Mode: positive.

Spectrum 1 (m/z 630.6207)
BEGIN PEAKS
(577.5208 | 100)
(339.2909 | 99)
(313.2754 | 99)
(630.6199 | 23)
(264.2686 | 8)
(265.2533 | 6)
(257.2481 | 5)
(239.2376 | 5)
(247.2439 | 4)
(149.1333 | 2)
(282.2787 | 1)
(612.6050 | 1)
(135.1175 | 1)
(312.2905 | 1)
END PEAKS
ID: Ion formula probably C42H80NO2+. This scan alone may not settle the call. Retention 474 s.

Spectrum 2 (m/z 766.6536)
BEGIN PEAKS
(766.6552 | 100) (C46H88NO7+ precursor)
(577.5173 | 49) (C37H69O4+)
(630.6150 | 35)
(264.2690 | 33) (C18H34N+)
(339.2914 | 26) (C21H39O3+)
(313.2743 | 26) (C19H37O3+)
(586.5897 | 7) (C40H76NO+)
(282.2812 | 4) (C18H36NO+)
(604.6011 | 4) (C40H78NO2+)
(252.2694 | 3) (C17H34N+)
(612.6074 | 3) (C42H78NO+)
(265.2555 | 2)
(707.5231 | 2)
(588.6038 | 2)
END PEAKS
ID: Likely the lipid HexCer 40:1;O2 (C46H89NO8, [M+H-H2O]+). This scan alone may not settle the call. Retention 474 s.

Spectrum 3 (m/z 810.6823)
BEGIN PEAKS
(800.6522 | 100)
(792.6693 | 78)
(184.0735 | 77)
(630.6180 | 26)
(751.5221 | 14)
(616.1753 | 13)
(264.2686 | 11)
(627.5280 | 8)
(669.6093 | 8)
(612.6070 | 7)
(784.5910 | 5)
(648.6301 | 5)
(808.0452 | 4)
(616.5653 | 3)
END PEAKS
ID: Neutral losses: H2O to 792.6693, C6H12O6 to 630.6180. Retention 475 s.

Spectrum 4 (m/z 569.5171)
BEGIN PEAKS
(339.2905 | 100) (C21H39O3+)
(551.5056 | 57) (C35H67O4+ (loss of H2O))
(313.2763 | 15) (C19H37O3+)
(149.0237 | 9)
(195.0362 | 7)
(196.0397 | 6)
(197.0416 | 6)
(373.0529 | 4)
(239.2382 | 2)
(390.9702 | 2)
(247.2426 | 2)
(338.2370 | 2)
(391.2882 | 1)
(279.1557 | 1)
END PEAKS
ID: Ion formula probably C35H69O5+. Retention 476 s.

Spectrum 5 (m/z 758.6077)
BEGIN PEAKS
(617.5870 | 100) (C41H77O3+)
(693.5577 | 79) (C42H78O5P+ (loss of CH7NO2))
(717.5984 | 65)
(184.0736 | 62) (C5H15NO4P+)
(633.4729 | 9)
(617.5151 | 8)
(756.1699 | 2)
(339.2212 | 2)
END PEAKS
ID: Ion formula probably C43H85NO7P+. This scan alone may not settle the call. Retention 477 s.

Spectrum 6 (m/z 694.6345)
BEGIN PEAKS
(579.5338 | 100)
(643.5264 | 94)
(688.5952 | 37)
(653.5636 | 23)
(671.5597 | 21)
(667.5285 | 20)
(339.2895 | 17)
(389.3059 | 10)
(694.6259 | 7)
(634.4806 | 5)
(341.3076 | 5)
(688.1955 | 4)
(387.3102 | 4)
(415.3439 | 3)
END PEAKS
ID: Ion formula probably C43H84NO5+. Another ion of the same compound would help confirm this. Retention 479 s.

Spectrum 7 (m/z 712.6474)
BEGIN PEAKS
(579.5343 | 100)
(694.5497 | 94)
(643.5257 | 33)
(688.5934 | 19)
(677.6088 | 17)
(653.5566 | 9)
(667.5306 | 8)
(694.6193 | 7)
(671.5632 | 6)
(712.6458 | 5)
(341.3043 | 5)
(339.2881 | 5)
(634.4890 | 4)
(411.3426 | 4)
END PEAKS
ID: Likely formula C43H82O6 ([M+NH4]+, ion C43H86NO6+). Much of the strong signal is not assigned to this ion. Retention 479 s.

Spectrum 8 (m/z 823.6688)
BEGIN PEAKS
(823.6652 | 100) (C46H93N2NaO6P+ precursor)
(764.5933 | 18) (C43H84NNaO6P+ (loss of C3H9N))
(811.6049 | 13)
(640.5998 | 9)
(741.5413 | 2)
(617.5131 | 1)
(184.0740 | 1)
(617.1798 | 1)
(811.2109 | 1)
(821.0638 | 1)
(793.6759 | 1)
END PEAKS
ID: Likely formula C46H93N2O6P ([M+Na]+, ion C46H93N2NaO6P+). Retention 480 s.

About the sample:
Source: Mus musculus
Time: 10.1 months of age
Material: plasma
Method: QTOF positive mode
Treatment: Mediterranean diet (maternal)
Dataset: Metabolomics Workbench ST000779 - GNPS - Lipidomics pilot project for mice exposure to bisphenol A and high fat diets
